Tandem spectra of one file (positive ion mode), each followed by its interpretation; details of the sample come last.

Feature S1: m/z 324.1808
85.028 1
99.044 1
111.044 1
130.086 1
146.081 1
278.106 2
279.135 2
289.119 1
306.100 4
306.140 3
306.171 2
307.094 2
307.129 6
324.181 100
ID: Composition C17H26NO5+; not identified further. This ion alone may not settle the call. RT = 61 s

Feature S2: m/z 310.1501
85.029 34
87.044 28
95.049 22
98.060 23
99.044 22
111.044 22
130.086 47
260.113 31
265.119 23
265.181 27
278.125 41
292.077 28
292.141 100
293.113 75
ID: Likely formula C12H23NO8 ([M+H]+, ion C12H24NO8+). RT = 47 s.
Assigned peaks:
  85.029 C4H5O2+
  87.044 C4H7O2+
  95.049 C6H7O+
  98.060 C5H8NO+
  99.044 C5H7O2+
  111.044 C6H7O2+
  130.086 C6H12NO2+
  260.113 C11H18NO6+ (CH6O2 lost)
  278.125 C11H20NO7+ (CH4O lost)

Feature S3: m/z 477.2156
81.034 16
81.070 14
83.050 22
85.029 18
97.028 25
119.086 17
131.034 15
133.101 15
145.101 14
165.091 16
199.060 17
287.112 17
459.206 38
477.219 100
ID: Losses from the precursor: H2O to 459.206. Small ions: 165.091 C10H13O2+, 145.101 C11H13+, 133.101 C10H13+, 131.034 C5H7O4+, 119.086 C9H11+, 97.028 C5H5O2+, 85.029 C4H5O2+, 83.050 C5H7O+, 81.070 C6H9+, 81.034 C5H5O+. No formula scored well. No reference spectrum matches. RT = 57 s

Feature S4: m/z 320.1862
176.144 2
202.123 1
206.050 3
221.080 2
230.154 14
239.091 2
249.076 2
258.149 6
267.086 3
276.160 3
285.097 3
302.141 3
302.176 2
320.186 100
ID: Tentative composition C18H26NO4+. RT = 45 s.
Assigned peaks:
  176.144 C12H18N+
  202.123 C13H16NO+
  230.154 C15H20NO+ (C3H6O3 lost)
  258.149 C16H20NO2+ (C2H6O2 lost)
  276.160 C16H22NO3+ (C2H4O lost)
  302.176 C18H24NO3+ (H2O lost)
  320.186 precursor

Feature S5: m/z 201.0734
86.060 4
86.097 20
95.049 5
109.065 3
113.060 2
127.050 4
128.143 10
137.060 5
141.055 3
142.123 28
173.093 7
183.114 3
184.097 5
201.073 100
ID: Small ions: 127.050 C5H7N2O2+. No formula scored well. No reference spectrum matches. RT = 57 s

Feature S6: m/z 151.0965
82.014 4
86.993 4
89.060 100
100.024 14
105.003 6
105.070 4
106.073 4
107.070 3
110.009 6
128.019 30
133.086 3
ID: Likely Triethylene glycol, OCCOCCOCCO (C6H14O4, [M+H]+). Class: Organooxygen compounds. RT = 64 s.
Chance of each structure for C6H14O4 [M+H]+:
  Triethylene glycol, OCCOCCOCCO: 0.80
  other: 0.20
Assigned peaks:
  89.060 C4H9O2+ (C2H6O2 lost)

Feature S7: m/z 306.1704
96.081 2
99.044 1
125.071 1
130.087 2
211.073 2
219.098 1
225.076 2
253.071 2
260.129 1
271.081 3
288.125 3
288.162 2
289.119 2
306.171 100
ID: Composition C17H24NO4+; not identified further. A better scan would help confirm this. RT = 62 s.
Assigned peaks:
  96.081 C6H10N+
  99.044 C5H7O2+
  130.087 C6H12NO2+
  260.129 C15H18NO3+ (C2H6O lost)
  306.171 precursor

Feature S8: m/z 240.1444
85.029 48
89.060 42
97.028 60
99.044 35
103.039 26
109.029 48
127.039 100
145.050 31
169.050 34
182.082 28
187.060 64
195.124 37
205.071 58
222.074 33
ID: Tentative composition C9H22NO6+. This spectrum alone may not be enough to confirm it. RT = 48 s.
Assigned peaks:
  85.029 C4H5O2+
  89.060 C4H9O2+
  97.028 C5H5O2+
  99.044 C5H7O2+
  103.039 C4H7O3+
  109.029 C6H5O2+
  127.039 C6H7O3+
  145.050 C6H9O4+ (C3H13NO2 lost)

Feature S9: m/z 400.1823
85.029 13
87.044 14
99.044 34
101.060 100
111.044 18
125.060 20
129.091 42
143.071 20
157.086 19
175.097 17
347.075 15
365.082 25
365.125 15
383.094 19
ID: Tentative composition C15H30NO11+. This ion alone may not settle the call. RT = 59 s.
Assigned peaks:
  85.029 C4H5O2+
  87.044 C4H7O2+
  99.044 C5H7O2+
  101.060 C5H9O2+
  111.044 C6H7O2+
  125.060 C7H9O2+
  129.091 C7H13O2+
  143.071 C7H11O3+
  157.086 C8H13O3+
  175.097 C8H15O4+

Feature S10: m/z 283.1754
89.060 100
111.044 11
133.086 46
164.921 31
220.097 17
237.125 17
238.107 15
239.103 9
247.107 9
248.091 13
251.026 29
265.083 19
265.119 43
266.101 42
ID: Small ions: 133.086 C6H13O3+, 89.060 C4H9O2+. No formula scored well. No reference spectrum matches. RT = 45 s

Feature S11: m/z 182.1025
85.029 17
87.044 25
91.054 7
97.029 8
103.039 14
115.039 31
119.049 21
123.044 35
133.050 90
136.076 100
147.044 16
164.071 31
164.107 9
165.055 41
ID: Likely formula C6H12O5 ([M+NH4]+, ion C6H16NO5+). RT = 56 s

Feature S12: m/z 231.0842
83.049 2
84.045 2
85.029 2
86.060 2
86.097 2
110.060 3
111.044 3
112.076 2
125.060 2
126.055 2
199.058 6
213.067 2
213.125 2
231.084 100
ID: Losses from the precursor: CH4O to 199.058. Small ions: 126.055 C6H8NO2+, 112.076 C6H10NO+, 110.060 C6H8NO+, 86.060 C4H8NO+, 84.045 C4H6NO+. No formula scored well. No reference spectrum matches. RT = 55 s

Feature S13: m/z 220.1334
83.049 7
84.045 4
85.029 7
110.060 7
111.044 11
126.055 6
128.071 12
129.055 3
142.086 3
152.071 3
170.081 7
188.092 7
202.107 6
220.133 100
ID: Likely formula C13H17NO2 ([M+H]+, ion C13H18NO2+). RT = 62 s.
Assigned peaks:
  83.049 C5H7O+
  84.045 C4H6NO+
  85.029 C4H5O2+
  110.060 C6H8NO+
  111.044 C6H7O2+
  126.055 C6H8NO2+ (C7H10 lost)
  128.071 C6H10NO2+ (C7H8 lost)
  142.086 C7H12NO2+ (C6H6 lost)
  152.071 C8H10NO2+ (C5H8 lost)
  220.133 precursor

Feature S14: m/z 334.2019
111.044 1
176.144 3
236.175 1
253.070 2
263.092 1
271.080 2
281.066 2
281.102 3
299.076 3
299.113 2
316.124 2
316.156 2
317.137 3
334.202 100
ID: Tentative composition C19H28NO4+. RT = 46 s

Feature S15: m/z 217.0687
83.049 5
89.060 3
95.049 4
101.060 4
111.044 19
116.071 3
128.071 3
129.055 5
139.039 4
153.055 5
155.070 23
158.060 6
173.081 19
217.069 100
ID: Composition C7H14NaO6+; not identified further. A better scan would help confirm this. RT = 47 s

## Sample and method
Source given for the study: Ocean Environmental Samples
Mass spectrometer: Q Exactive
Study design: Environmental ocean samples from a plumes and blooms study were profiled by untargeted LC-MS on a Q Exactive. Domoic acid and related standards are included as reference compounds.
Run details: method: Q Exactive LC-MS
Title: 220420 PlumesBlooms EnvMetabOrbi
